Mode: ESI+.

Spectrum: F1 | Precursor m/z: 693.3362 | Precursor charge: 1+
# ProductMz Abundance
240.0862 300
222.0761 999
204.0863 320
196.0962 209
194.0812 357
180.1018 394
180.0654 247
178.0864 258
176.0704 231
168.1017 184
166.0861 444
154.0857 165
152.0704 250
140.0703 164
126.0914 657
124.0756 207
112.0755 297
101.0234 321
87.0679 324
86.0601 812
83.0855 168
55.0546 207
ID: Small ions: 126.0914 C7H12NO+, 124.0756 C7H10NO+, 101.0234 C4H5O3+, 86.0601 C4H8NO+, 83.0855 C6H11+, 55.0546 C4H7+. Observed at 4.1 min.

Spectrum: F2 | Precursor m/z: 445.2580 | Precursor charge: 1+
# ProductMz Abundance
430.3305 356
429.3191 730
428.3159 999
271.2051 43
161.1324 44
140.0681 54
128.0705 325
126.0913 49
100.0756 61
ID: Tentative composition C26H37O6+. Another ion of the same compound would help confirm this. Much of the strong signal is not assigned to this ion. Observed at 4.1 min.

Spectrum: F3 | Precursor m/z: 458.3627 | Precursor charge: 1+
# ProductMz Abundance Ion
458.3634 999 C29H48NO3+ precursor
334.1283 224
293.1849 46
201.1268 41 C14H17O+
180.1025 295 C10H14NO2+
173.1309 54
168.1022 302 C9H14NO2+
166.0861 129 C9H12NO2+
161.1318 42 C12H17+
149.0958 45 C10H13O+
140.0677 184
126.0915 352 C7H12NO+
115.0753 51 C6H11O2+
112.0756 294 C6H10NO+
109.1012 46 C8H13+
95.0852 58 C7H11+
95.0493 43 C6H7O+
93.0700 45 C7H9+
91.0543 40 C7H7+
84.0808 196 C5H10N+
83.0856 204 C6H11+
55.0547 132 C4H7+
ID: Tentative composition C29H48NO3+. Observed at 4.2 min.

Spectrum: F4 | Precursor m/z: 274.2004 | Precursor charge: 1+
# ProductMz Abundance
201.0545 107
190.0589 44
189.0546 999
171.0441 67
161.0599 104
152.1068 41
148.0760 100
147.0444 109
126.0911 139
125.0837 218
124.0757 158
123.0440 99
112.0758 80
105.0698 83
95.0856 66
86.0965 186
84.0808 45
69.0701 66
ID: Small ions: 112.0758 C6H10NO+, 95.0856 C7H11+, 86.0965 C5H12N+, 69.0701 C5H9+. Possible markers: 86.0965 (leucine or isoleucine immonium). Observed at 4.1 min.

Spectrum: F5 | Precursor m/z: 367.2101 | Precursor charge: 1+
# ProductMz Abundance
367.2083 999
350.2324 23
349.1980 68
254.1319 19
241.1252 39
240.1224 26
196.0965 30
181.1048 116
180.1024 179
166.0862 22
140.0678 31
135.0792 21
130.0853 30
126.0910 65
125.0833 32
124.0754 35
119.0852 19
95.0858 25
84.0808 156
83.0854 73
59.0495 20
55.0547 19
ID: Small ions: 119.0852 C9H11+, 95.0858 C7H11+, 84.0808 C5H10N+, 83.0854 C6H11+, 59.0495 C3H7O+, 55.0547 C4H7+. Possible markers: 84.0808 (lysine or pipecolate immonium). Observed at 4.1 min.

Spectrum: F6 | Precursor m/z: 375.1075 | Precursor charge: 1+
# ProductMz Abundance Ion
375.1075 999 C19H19O8+ precursor
360.0848 124 C18H16O8+•
359.0764 97 C18H15O8+ (loss of CH4)
345.0603 272 C17H13O8+ (loss of C2H6)
342.0724 68 C18H14O7+•
341.0657 69 C18H13O7+ (loss of CH6O)
255.1585 213
237.1479 102
219.1385 118
216.1595 68
209.1537 67
201.1274 65
173.1324 74
173.1183 29
126.0914 47
121.0648 52 C8H9O+
109.1009 46 C8H13+
107.0854 39 C8H11+
95.0852 85 C7H11+
83.0855 45 C6H11+
81.0699 51 C6H9+
62.0604 92
ID: Tentative composition C19H19O8+. Likely class: Flavonoids. Observed at 4.0 min.

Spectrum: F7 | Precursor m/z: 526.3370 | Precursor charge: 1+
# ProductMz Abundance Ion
482.2822 180
481.2799 999 C26H41O8+ (loss of C2H7N)
464.2733 57
463.2699 458 C26H39O7+ (loss of C2H9NO)
445.2579 127 C26H37O6+ (loss of C2H11NO2)
427.2462 176 C26H35O5+ (loss of C2H13NO3)
409.2365 105 C26H33O4+ (loss of C2H15NO4)
367.1886 55
180.1019 707 C10H14NO2+
168.1019 190 C9H14NO2+
166.0863 56 C9H12NO2+
139.0751 134 C8H11O2+
126.0914 133 C7H12NO+
109.1013 92 C8H13+
107.0857 93 C8H11+
99.0440 341 C5H7O2+
95.0858 98 C7H11+
93.0697 57 C7H9+
86.0965 56 C5H12N+
84.0810 103 C5H10N+
83.0856 146 C6H11+
60.0561 129
ID: Tentative composition C28H48NO8+. Observed at 4.1 min.

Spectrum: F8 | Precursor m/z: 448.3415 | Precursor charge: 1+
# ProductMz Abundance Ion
448.3419 41 C27H46NO4+ precursor
431.3342 122
430.3303 999 C27H44NO3+ (loss of H2O)
429.3193 536
128.0706 145 C6H10NO2+
126.0913 55 C7H12NO+
100.0756 42 C5H10NO+
ID: Tentative composition C27H46NO4+. Likely class: Steroids and steroid derivatives. Observed at 4.1 min.

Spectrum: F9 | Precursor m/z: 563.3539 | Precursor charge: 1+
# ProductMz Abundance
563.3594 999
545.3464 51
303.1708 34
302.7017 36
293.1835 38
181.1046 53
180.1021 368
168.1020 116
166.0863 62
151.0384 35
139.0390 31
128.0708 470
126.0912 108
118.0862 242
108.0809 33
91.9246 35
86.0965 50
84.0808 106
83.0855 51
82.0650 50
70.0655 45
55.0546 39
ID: Tentative formulas, best first: C27H51N2O10+ (score 0.73, explains 85%). Assuming C27H51N2O10+: assigned ions: 303.1708 C17H23N2O3+, 180.1021 C10H14NO2+, 168.1020 C9H14NO2+, 166.0863 C9H12NO2+, 151.0384 C8H7O3+, 139.0390 C7H7O3+, 128.0708 C6H10NO2+, 126.0912 C7H12NO+, 118.0862 C5H12NO2+, 108.0809 C7H10N+, 86.0965 C5H12N+, 84.0808 C5H10N+, 83.0855 C6H11+, 82.0650 C5H8N+, 70.0655 C4H8N+, 55.0546 C4H7+. Observed at 4.1 min.

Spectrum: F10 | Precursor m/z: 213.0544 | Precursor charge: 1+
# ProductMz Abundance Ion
213.0546 999 C13H9O3+ precursor
169.0648 109 C12H9O+ (loss of CO2)
149.1326 10
141.0699 122 C11H9+ (loss of C2O3)
115.0539 5 C9H7+ (loss of C4H2O3)
95.0854 9
93.0700 6
88.0758 35
83.0855 12
81.0700 11
69.0701 9
67.0546 6
ID: Likely urolithin B, O=c1oc2cc(O)ccc2c2ccccc12 (C13H8O3, [M+H]+). Likely class: Coumarins and derivatives. Observed at 4.4 min.
Chance of each structure for C13H8O3 [M+H]+: 0.79 urolithin B, O=c1oc2cc(O)ccc2c2ccccc12; 0.04 benzo[d][1,3]benzodioxepin-6-one, O=C1Oc2ccccc2-c2ccccc2O1; 0.03 O=C1Oc2ccc(cc2)-c2cccc(c2)O1; 0.14 not listed

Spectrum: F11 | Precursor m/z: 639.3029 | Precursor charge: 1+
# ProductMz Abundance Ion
639.3021 100 C33H43N4O9+ precursor
516.2337 388 C26H34N3O8+ (loss of C7H9NO)
417.1658 523 C21H25N2O7+
415.1499 963 C21H23N2O7+
387.1551 181 C20H23N2O6+
372.1320 174 C19H20N2O6+•
357.1438 333 C19H21N2O5+
346.1476 101
345.1445 722 C18H21N2O5+
333.1795 89 C18H25N2O4+
303.1700 168 C17H23N2O3+
301.1537 248 C17H21N2O3+
293.1844 94
223.1447 197 C12H19N2O2+
209.1051 92
204.0630 95
180.1020 999 C10H14NO2+
168.1015 253 C9H14NO2+
166.0862 93 C9H12NO2+
126.0911 96 C7H12NO+
124.0755 240 C7H10NO+
70.0653 89 C4H8N+
ID: Tentative composition C33H43N4O9+. Observed at 4.3 min.

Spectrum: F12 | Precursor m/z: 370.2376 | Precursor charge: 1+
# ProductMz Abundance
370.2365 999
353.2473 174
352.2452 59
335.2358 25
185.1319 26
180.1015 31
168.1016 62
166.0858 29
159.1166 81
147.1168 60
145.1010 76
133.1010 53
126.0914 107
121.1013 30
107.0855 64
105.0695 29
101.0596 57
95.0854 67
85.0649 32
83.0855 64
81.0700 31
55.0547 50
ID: Small ions: 159.1166 C12H15+, 147.1168 C11H15+, 145.1010 C11H13+, 133.1010 C10H13+, 126.0914 C7H12NO+, 121.1013 C9H13+, 107.0855 C8H11+, 105.0695 C8H9+, 95.0854 C7H11+, 85.0649 C5H9O+, 83.0855 C6H11+, 81.0700 C6H9+, 55.0547 C4H7+. Observed at 4.3 min.

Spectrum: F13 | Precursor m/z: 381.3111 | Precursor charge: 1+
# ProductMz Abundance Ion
363.2978 431
346.2750 224 C22H36NO2+ (loss of H2O + NH3)
341.1845 110
229.1940 91
222.1131 409
183.1390 76
180.1017 102 C10H14NO2+
166.0861 94 C9H12NO2+
133.1012 85 C10H13+
126.0915 253 C7H12NO+
105.0699 69 C8H9+
98.0602 89 C5H8NO+
95.0855 81 C7H11+
89.1075 715 C4H13N2+
84.0807 90 C5H10N+
83.0856 100 C6H11+
81.0700 218 C6H9+
81.0335 69 C5H5O+
72.0811 999 C4H10N+
70.0654 98 C4H8N+
69.0699 91 C5H9+
55.0547 116 C4H7+
ID: Tentative composition C22H41N2O3+. Observed at 4.1 min.

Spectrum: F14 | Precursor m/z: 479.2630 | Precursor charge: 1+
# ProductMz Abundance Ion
461.2542 94
443.2418 111
425.2318 192
407.2216 147
401.2337 126 C24H33O5+ (loss of H7NaO3)
247.1695 221 C16H23O2+
233.1171 92 C14H17O3+
215.1072 114 C14H15O2+
205.1225 124 C13H17O2+
191.1060 189 C12H15O2+
187.1116 159 C13H15O+
181.1057 171
180.1019 999
168.1022 172
166.0863 124
145.1011 110 C11H13+
133.1015 96 C10H13+
126.0915 227
111.0805 106 C7H11O+
99.0440 362 C5H7O2+
83.0856 160 C6H11+
71.0494 127 C4H7O+
ID: Tentative composition C24H40NaO8+. Another ion of the same compound would help confirm this. Observed at 4.0 min.

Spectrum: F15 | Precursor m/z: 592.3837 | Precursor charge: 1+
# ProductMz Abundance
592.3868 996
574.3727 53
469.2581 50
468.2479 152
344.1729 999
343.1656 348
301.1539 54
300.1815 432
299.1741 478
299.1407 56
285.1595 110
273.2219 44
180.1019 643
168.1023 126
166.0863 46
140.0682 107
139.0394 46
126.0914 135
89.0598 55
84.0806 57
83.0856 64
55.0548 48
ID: Small ions: 126.0914 C7H12NO+, 89.0598 C4H9O2+, 84.0806 C5H10N+, 83.0856 C6H11+. Observed at 4.1 min.

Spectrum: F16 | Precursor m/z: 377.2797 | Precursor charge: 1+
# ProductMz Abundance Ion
377.2808 999 C22H37N2O3+ precursor
359.2690 699 C22H35N2O2+ (loss of H2O)
359.2215 135
342.2429 272 C22H32NO2+ (loss of H2O + NH3)
253.1587 100
251.1471 227
203.0877 281
202.0833 559
180.1019 246 C10H14NO2+ (loss of C12H23NO)
168.1017 95 C9H14NO2+
148.0732 113
137.0594 187 C8H9O2+
126.0918 108 C7H12NO+
121.1012 103 C9H13+
107.0854 96 C8H11+
95.0853 184 C7H11+
93.0699 180 C7H9+
81.0701 108 C6H9+
79.0545 235 C6H7+
72.0811 537 C4H10N+
58.0656 284 C3H8N+
55.0547 116 C4H7+
ID: C22H37N2O3+; most likely C22H36N2O3 as [M+H]+. No structure assigned. Observed at 4.3 min.

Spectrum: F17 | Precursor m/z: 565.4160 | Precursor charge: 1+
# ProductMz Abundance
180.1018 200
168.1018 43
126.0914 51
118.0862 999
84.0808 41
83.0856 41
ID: Small ions: 126.0914 C7H12NO+, 118.0862 C5H12NO2+. Observed at 4.0 min.

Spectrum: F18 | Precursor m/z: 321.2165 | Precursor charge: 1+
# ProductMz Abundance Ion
261.1962 172 C16H25N2O+ (loss of C2H4O2)
197.1349 54
196.1332 999 C11H18NO2+ (loss of C7H11NO)
196.0964 241 C10H14NO3+ (loss of C8H15N)
178.1226 115 C11H16NO+ (loss of C7H13NO2)
178.0859 54 C10H12NO2+ (loss of C8H17NO)
168.1016 61 C9H14NO2+ (loss of C9H15NO)
150.0911 49 C9H12NO+ (loss of C9H17NO2)
136.1124 233 C9H14N+ (loss of C9H15NO3)
126.0914 240 C7H12NO+ (loss of C11H17NO2)
108.0806 145 C7H10N+
107.0854 117 C8H11+
95.0854 76 C7H11+
93.0698 49 C7H9+
84.0806 47 C5H10N+
83.0855 61 C6H11+
81.0699 53 C6H9+
55.0546 44 C4H7+
ID: Tentative composition C18H29N2O3+. A better scan would help confirm this. Observed at 4.3 min.

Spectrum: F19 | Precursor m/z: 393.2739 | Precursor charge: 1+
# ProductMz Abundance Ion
393.2733 86 C22H37N2O4+ precursor
375.2641 101 C22H35N2O3+ (loss of H2O)
375.2157 47
357.2528 58 C22H33N2O2+ (loss of 2 H2O)
328.2255 43 C21H30NO2+ (loss of CH7NO2)
277.1537 84 C15H21N2O3+ (loss of C7H16O)
168.1019 45 C9H14NO2+
168.0370 61
167.0342 84 C8H7O4+
151.0281 77
150.0267 547
149.0234 999 C8H5O3+
126.0911 51 C7H12NO+
107.0853 46 C8H11+
87.0917 61 C4H11N2+
83.0855 46 C6H11+
72.0891 58
71.0858 153 C5H11+
70.0654 214 C4H8N+
57.0703 154 C4H9+
ID: Tentative composition C22H37N2O4+. Observed at 4.2 min.

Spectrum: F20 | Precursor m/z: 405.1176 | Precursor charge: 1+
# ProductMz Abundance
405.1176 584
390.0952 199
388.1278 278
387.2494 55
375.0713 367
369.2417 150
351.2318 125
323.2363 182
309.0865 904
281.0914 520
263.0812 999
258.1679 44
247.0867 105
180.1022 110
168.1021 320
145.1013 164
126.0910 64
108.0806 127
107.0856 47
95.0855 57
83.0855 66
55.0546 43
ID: Small ions: 145.1013 C11H13+, 108.0806 C7H10N+, 95.0855 C7H11+, 83.0855 C6H11+. Observed at 4.2 min.

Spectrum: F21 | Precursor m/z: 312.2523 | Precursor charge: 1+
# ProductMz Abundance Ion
312.2528 999 C18H34NO3+ precursor
295.2249 97
294.2426 229 C18H32NO2+ (loss of H2O)
293.2129 122
277.2162 112 C18H29O2+ (loss of H2O + NH3)
276.2318 92 C18H30NO+ (loss of 2 H2O)
276.2038 124
275.2004 231
147.1165 87 C11H15+ (loss of C7H19NO3)
133.1011 87 C10H13+ (loss of C8H21NO3)
121.1013 129 C9H13+ (loss of C9H21NO3)
112.1122 229 C7H14N+
109.1011 138 C8H13+
107.0856 89 C8H11+
105.0701 81 C8H9+
95.0855 222 C7H11+
93.0697 93 C7H9+
83.0855 88 C6H11+
81.0701 159 C6H9+
69.0703 129 C5H9+
67.0546 110 C5H7+
55.0547 87 C4H7+
ID: Tentative composition C18H34NO3+. Observed at 4.2 min.

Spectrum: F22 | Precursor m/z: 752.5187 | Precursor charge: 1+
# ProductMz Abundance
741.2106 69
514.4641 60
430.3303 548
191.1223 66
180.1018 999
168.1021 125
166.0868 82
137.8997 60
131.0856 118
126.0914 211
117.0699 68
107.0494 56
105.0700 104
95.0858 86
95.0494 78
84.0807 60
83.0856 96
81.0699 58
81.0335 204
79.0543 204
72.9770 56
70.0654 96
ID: Small ions: 166.0868 C9H12NO2+, 131.0856 C10H11+, 126.0914 C7H12NO+, 117.0699 C9H9+, 107.0494 C7H7O+, 105.0700 C8H9+, 95.0858 C7H11+, 95.0494 C6H7O+, 84.0807 C5H10N+, 83.0856 C6H11+, 81.0699 C6H9+, 81.0335 C5H5O+, 79.0543 C6H7+, 70.0654 C4H8N+. Tentative formulas, best first: C42H75NO8P+ (score 0.18, explains 90%). Observed at 4.0 min.

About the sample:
Organism: Homo sapiens
MS platform: Q Exactive
Study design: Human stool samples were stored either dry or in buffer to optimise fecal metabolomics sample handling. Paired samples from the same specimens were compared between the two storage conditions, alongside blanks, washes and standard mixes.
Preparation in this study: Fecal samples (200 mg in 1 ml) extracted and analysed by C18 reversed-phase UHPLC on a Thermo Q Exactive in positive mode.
Run details: treatment: stored dry (no buffer); method: C18 RP UHPLC positive, Q Exactive; material: stool
Data set: Neurogerm Core buffer-stored samples.
Tags: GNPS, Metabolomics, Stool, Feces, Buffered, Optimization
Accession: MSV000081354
